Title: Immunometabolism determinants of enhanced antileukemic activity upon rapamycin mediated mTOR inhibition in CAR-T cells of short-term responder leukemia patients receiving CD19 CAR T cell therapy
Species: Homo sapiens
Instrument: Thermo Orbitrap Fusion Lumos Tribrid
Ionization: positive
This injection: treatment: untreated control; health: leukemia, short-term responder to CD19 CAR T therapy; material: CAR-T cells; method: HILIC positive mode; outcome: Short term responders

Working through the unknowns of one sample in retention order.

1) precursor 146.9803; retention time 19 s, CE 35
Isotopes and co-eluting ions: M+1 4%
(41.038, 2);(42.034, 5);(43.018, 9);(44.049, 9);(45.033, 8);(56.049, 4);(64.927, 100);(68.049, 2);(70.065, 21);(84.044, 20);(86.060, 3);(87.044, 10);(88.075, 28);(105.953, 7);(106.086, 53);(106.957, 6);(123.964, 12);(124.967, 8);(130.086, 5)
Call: Reads as inorganic or metal-containing ion. A better scan would help confirm this. (p = 0.78)

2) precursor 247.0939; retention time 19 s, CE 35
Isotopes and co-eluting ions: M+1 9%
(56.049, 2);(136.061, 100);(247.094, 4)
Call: Ion formula probably C10H11N6O2+. (p = 0.73).
Assigned peaks: 136.061 C5H6N5+ loss of C5H5NO2; 247.094 C10H11N6O2+ precursor

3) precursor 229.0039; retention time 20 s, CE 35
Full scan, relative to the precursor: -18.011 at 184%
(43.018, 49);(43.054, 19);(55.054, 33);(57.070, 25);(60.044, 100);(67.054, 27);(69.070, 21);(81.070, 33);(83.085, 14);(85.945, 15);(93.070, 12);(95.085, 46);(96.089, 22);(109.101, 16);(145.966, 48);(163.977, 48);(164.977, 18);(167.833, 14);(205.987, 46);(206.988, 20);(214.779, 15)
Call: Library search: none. Formula: undetermined.
